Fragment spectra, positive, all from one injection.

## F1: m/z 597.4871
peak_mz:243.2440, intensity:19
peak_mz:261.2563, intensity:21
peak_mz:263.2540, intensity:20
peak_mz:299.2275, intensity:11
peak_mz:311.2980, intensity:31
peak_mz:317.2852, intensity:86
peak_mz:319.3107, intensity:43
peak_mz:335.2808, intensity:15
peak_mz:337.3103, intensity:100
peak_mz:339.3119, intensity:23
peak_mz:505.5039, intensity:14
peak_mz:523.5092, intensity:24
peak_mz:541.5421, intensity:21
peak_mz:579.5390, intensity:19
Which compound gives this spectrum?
Best ion formula, uncertain: C39H65O4+. This scan alone may not settle the call. Elutes at 1593 s.

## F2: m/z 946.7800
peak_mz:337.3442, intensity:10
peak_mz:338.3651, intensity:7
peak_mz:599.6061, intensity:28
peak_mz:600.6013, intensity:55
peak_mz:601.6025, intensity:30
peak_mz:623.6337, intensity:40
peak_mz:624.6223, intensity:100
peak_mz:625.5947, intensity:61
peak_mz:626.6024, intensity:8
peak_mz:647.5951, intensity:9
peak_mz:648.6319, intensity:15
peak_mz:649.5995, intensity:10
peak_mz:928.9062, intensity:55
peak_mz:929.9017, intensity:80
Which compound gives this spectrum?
Composition C61H104NO6+; not identified further. This scan alone may not settle the call. Elutes at 1595 s.

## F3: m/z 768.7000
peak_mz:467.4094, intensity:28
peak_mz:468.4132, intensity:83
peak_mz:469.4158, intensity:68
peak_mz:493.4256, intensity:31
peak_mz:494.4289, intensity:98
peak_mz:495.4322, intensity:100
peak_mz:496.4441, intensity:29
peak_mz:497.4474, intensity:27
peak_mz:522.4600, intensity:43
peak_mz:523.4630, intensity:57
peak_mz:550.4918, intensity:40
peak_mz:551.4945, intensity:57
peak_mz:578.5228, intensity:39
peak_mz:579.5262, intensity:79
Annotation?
Best ion formula, uncertain: C47H92NO6+. The selected precursor is its M+2 isotope peak. Elutes at 1599 s.

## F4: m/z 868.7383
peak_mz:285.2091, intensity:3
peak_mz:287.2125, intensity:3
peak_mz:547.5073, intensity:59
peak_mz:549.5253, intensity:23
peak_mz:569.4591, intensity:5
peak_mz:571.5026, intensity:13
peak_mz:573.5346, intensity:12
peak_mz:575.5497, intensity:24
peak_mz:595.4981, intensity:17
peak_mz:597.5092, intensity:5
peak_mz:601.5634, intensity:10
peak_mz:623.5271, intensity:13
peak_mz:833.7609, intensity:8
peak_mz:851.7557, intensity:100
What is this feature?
Best ion formula, uncertain: C55H98NO6+. Elutes at 1601 s.

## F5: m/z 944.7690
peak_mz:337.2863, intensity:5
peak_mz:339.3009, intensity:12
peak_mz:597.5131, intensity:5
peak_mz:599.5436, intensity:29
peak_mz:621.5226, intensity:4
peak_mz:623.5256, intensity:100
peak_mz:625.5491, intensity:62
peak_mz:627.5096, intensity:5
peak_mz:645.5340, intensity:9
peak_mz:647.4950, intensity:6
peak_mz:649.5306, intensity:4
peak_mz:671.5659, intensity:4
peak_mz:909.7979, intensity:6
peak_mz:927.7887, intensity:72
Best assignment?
Best ion formula, uncertain: C61H102NO6+. Much of the strong signal is not assigned to this ion. Elutes at 1602 s.

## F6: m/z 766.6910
peak_mz:465.4794, intensity:5
peak_mz:467.4722, intensity:57
peak_mz:493.4869, intensity:100
peak_mz:494.2299, intensity:1
peak_mz:495.5112, intensity:41
peak_mz:521.5217, intensity:28
peak_mz:523.5381, intensity:24
peak_mz:549.5620, intensity:28, label:C37H73O2+
peak_mz:551.5622, intensity:31
peak_mz:577.5939, intensity:54, label:C39H77O2+
peak_mz:579.6381, intensity:2
peak_mz:605.6699, intensity:3
peak_mz:748.9416, intensity:2
peak_mz:749.7520, intensity:16
What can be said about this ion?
Composition C47H92NO6+; not identified further. This scan alone may not settle the call. Elutes at 1606 s.

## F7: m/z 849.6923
peak_mz:95.0854, intensity:2, label:C7H11+
peak_mz:109.1012, intensity:2, label:C8H13+
peak_mz:263.2373, intensity:2, label:C18H31O+
peak_mz:547.4733, intensity:21, label:C35H63O4+
peak_mz:548.4761, intensity:5
peak_mz:569.4551, intensity:22
peak_mz:570.4589, intensity:4
peak_mz:573.4882, intensity:3, label:C37H65O4+
peak_mz:595.4715, intensity:3
peak_mz:599.5047, intensity:10, label:C39H67O4+
peak_mz:600.5080, intensity:2
peak_mz:621.4866, intensity:13, label:C39H66NaO4+
peak_mz:622.4905, intensity:3
peak_mz:849.6949, intensity:100, label:C53H94NaO6+ precursor
What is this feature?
Best ion formula, uncertain: C53H94NaO6+. Elutes at 1608 s.

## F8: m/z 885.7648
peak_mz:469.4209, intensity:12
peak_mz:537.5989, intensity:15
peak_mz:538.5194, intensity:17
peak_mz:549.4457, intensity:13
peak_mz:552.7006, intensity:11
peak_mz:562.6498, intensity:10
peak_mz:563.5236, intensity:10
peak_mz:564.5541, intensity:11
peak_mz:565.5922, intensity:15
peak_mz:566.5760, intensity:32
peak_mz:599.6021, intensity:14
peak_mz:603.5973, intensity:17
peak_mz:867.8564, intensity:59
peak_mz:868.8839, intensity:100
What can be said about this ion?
Best ion formula, uncertain: C55H101N2O6+. This ion alone may not settle the call. Elutes at 1610 s.

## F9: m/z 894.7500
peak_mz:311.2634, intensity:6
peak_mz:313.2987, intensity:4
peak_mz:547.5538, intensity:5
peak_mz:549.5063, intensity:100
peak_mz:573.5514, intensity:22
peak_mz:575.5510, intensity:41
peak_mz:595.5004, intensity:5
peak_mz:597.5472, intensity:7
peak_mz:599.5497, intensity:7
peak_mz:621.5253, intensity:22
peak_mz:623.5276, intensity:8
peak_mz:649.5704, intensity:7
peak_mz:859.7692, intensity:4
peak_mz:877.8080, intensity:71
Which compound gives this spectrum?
Best ion formula, uncertain: C57H100NO6+. This scan alone may not settle the call. Elutes at 1615 s.

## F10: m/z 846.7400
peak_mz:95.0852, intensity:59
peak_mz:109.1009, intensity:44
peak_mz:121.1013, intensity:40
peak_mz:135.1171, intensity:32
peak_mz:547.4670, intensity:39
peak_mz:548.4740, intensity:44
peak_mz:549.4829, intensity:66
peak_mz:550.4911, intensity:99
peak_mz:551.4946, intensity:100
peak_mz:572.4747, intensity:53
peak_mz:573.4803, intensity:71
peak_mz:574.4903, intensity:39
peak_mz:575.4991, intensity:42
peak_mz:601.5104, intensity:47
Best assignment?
By mass alone: 135.1171 C10H15+, 121.1013 C9H13+, 109.1009 C8H13+, 95.0852 C7H11+. No confident formula. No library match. Elutes at 1618 s.

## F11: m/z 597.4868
peak_mz:93.0697, intensity:24, label:C7H9+
peak_mz:95.0853, intensity:42, label:C7H11+
peak_mz:107.0854, intensity:21, label:C8H11+
peak_mz:109.1011, intensity:27, label:C8H13+
peak_mz:119.0855, intensity:14, label:C9H11+
peak_mz:121.1012, intensity:31, label:C9H13+
peak_mz:123.1169, intensity:16, label:C9H15+
peak_mz:133.1013, intensity:18, label:C10H13+
peak_mz:135.1169, intensity:26, label:C10H15+
peak_mz:149.1325, intensity:16, label:C11H17+
peak_mz:161.1326, intensity:15, label:C12H17+
peak_mz:261.2216, intensity:22, label:C18H29O+
peak_mz:263.2371, intensity:14, label:C18H31O+
peak_mz:597.4879, intensity:100, label:C39H65O4+ precursor
What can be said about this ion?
Ion C39H65O4+, likely [M+H-H2O]+ of C39H66O5; structure open. Elutes at 1618 s.

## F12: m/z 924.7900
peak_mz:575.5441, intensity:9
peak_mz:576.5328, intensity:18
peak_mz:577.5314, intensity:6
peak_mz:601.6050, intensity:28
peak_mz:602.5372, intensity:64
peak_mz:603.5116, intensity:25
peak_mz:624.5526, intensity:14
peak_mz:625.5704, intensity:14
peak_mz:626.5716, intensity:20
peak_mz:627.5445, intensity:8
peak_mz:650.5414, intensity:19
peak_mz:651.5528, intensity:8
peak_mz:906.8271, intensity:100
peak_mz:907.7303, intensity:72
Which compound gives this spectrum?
Composition C59H104NO6+; not identified further. The selected precursor is its M+2 isotope peak. Elutes at 1630 s.

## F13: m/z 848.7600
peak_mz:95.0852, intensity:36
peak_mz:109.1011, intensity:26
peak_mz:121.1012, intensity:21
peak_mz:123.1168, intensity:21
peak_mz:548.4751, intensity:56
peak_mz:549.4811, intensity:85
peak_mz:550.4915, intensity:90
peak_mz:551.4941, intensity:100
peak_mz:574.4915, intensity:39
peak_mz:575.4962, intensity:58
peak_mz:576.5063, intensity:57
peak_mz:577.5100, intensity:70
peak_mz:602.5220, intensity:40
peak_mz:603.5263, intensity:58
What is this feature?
Composition C53H100NO6+; not identified further. The selected precursor is its M+2 isotope peak. Elutes at 1634 s.

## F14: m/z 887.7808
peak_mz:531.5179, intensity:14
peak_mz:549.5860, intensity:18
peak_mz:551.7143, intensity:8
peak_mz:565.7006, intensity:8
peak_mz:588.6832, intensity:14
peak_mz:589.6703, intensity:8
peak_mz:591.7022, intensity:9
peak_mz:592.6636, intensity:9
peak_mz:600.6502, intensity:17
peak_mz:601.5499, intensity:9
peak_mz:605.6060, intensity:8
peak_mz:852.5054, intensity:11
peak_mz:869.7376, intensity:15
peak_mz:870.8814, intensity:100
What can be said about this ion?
Best ion formula, uncertain: C55H103N2O6+. This ion alone may not settle the call. Elutes at 1636 s.

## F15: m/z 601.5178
peak_mz:93.0697, intensity:18, label:C7H9+
peak_mz:95.0853, intensity:67, label:C7H11+
peak_mz:97.1009, intensity:20, label:C7H13+
peak_mz:107.0854, intensity:17, label:C8H11+
peak_mz:109.1011, intensity:46, label:C8H13+
peak_mz:121.1012, intensity:34, label:C9H13+
peak_mz:123.1169, intensity:27, label:C9H15+
peak_mz:135.1169, intensity:32, label:C10H15+
peak_mz:137.1326, intensity:13, label:C10H17+
peak_mz:149.1326, intensity:17, label:C11H17+
peak_mz:163.1482, intensity:13, label:C12H19+
peak_mz:263.2371, intensity:23, label:C18H31O+
peak_mz:265.2528, intensity:17, label:C18H33O+
peak_mz:601.5186, intensity:100, label:C39H69O4+ precursor
What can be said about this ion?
Best ion formula, uncertain: C39H69O4+. Elutes at 1638 s.

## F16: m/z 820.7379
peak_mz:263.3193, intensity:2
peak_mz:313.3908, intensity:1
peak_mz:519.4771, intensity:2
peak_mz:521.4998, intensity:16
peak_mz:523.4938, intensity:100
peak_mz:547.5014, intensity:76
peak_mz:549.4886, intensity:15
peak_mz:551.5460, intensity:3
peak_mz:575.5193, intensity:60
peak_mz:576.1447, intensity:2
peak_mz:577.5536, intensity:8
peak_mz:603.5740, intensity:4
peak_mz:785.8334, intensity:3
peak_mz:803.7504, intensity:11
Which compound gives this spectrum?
Composition C51H98NO6+; not identified further. This scan alone may not settle the call. Elutes at 1640 s.

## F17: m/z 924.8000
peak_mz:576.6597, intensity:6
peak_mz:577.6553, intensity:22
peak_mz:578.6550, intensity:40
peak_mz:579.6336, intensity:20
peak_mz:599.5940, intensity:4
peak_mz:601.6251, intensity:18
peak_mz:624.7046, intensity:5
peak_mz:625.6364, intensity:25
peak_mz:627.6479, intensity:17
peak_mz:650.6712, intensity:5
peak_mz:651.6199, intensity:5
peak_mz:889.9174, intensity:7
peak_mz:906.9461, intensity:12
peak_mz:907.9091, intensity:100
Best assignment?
Best ion formula, uncertain: C59H106NO6+. Elutes at 1645 s.

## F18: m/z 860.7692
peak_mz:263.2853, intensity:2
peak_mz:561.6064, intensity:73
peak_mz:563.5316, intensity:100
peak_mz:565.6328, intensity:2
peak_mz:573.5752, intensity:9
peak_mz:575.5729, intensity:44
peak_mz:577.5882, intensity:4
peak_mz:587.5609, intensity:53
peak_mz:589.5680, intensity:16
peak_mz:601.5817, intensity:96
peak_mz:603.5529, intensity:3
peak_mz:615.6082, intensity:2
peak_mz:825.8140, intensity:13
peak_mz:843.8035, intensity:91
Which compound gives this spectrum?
Composition C54H102NO6+; not identified further. This scan alone may not settle the call. Elutes at 1650 s.

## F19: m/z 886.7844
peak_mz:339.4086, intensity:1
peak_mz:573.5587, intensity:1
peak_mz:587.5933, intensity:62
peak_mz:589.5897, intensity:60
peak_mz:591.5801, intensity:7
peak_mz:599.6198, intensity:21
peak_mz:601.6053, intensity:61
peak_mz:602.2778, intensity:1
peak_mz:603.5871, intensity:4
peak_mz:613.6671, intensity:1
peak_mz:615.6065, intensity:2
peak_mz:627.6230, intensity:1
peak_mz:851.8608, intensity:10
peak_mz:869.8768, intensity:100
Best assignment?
Best ion formula, uncertain: C56H104NO6+. Elutes at 1651 s.

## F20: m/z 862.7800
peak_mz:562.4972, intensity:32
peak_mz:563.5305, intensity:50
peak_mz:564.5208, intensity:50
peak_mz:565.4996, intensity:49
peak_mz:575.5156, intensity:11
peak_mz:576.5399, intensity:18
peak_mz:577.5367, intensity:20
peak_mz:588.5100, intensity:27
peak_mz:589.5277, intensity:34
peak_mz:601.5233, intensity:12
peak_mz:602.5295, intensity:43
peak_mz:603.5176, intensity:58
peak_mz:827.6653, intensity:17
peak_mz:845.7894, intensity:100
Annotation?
Best ion formula, uncertain: C54H102NO6+. The selected precursor is its M+2 isotope peak. Elutes at 1651 s.

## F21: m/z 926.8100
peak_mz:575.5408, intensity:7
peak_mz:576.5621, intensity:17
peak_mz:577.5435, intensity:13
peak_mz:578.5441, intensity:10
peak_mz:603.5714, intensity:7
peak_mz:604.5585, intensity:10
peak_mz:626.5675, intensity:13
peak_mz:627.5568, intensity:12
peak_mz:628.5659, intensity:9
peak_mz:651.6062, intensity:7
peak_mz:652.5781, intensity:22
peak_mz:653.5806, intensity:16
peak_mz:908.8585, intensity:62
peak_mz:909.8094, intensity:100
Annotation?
Best ion formula, uncertain: C59H106NO6+. The selected precursor is its M+2 isotope peak. Elutes at 1653 s.

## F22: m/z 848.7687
peak_mz:549.5849, intensity:100
peak_mz:550.4182, intensity:3
peak_mz:551.5224, intensity:3
peak_mz:575.6468, intensity:55, label:C41H83+
peak_mz:576.4763, intensity:2
peak_mz:577.5654, intensity:43
peak_mz:578.4462, intensity:1
peak_mz:603.6266, intensity:28
peak_mz:831.2426, intensity:1
peak_mz:831.8661, intensity:19
Identity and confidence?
Composition C53H102NO6+; not identified further. This scan alone may not settle the call. Elutes at 1659 s.

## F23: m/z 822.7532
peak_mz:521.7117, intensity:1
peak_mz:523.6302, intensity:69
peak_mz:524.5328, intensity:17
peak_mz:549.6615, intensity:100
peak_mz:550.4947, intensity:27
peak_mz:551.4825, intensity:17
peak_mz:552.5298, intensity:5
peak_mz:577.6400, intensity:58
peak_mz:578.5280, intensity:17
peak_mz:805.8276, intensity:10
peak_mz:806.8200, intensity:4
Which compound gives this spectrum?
Composition C51H100NO6+; not identified further. This scan alone may not settle the call. Elutes at 1660 s.

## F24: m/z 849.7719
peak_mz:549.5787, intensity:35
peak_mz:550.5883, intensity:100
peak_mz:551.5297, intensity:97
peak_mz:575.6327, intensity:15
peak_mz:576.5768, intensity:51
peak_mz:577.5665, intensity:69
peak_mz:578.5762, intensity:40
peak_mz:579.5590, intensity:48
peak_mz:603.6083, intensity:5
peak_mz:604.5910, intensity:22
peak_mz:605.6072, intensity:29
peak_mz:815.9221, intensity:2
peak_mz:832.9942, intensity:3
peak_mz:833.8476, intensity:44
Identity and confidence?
Best ion formula, uncertain: C53H102NO6+. The selected precursor is its M+1 isotope peak. Elutes at 1661 s.

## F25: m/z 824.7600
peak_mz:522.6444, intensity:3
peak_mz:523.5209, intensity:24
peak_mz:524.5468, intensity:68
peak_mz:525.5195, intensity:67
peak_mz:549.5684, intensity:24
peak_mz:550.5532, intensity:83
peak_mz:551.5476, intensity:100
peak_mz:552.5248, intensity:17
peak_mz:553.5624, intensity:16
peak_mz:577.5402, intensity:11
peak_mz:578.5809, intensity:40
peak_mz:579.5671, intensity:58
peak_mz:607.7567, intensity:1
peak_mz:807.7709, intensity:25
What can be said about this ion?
Best ion formula, uncertain: C51H100NO6+. The selected precursor is its M+2 isotope peak. Elutes at 1663 s.

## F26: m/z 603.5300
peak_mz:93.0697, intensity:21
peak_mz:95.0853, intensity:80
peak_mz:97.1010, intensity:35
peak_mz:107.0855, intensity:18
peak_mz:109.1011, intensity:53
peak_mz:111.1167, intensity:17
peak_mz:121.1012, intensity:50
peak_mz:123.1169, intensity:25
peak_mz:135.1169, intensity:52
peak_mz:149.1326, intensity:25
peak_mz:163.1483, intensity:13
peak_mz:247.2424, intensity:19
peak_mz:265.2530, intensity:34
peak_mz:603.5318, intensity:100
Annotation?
Candidate ion formulas, none certain: C34H71N2O6+ (score 0.63, explains 90%). If C34H71N2O6+: main product ions: 265.2530 C18H33O+, 247.2424 C18H31+, 163.1483 C12H19+, 149.1326 C11H17+, 135.1169 C10H15+, 123.1169 C9H15+, 121.1012 C9H13+, 111.1167 C8H15+, 109.1011 C8H13+, 107.0855 C8H11+, 97.1010 C7H13+, 95.0853 C7H11+, 93.0697 C7H9+. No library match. Elutes at 1667 s.

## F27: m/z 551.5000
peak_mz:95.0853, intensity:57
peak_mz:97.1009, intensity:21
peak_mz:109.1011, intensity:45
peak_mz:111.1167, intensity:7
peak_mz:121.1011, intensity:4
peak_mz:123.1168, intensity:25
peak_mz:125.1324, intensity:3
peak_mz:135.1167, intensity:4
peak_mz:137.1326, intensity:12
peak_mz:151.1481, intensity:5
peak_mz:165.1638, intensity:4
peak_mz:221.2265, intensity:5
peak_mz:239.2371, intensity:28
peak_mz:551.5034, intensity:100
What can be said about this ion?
By mass alone: 165.1638 C12H21+, 151.1481 C11H19+, 137.1326 C10H17+, 135.1167 C10H15+, 125.1324 C9H17+, 123.1168 C9H15+, 121.1011 C9H13+, 111.1167 C8H15+, 109.1011 C8H13+, 97.1009 C7H13+, 95.0853 C7H11+. No confident formula. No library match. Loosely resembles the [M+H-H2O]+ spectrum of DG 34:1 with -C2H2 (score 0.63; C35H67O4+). Elutes at 1667 s.

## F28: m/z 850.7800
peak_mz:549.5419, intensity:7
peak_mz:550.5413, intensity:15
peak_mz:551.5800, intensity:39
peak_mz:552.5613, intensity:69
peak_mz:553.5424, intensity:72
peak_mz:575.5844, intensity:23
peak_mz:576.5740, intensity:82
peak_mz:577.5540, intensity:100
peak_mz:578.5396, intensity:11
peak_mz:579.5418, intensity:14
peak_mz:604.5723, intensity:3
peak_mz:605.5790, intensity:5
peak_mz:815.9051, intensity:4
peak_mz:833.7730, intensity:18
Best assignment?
Best ion formula, uncertain: C53H102NO6+. The selected precursor is its M+2 isotope peak. Elutes at 1671 s.

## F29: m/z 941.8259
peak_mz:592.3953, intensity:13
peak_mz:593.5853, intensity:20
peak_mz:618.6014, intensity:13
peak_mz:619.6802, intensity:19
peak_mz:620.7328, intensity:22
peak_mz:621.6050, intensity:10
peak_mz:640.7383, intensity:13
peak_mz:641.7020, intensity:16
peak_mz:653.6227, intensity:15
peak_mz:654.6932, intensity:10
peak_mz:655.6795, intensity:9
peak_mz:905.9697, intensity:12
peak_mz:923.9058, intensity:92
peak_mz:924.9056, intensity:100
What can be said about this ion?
Best ion formula, uncertain: C59H109N2O6+. This ion alone may not settle the call. Elutes at 1671 s.

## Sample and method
Species: Homo sapiens
MS platform: LTQ Velos ETD
Study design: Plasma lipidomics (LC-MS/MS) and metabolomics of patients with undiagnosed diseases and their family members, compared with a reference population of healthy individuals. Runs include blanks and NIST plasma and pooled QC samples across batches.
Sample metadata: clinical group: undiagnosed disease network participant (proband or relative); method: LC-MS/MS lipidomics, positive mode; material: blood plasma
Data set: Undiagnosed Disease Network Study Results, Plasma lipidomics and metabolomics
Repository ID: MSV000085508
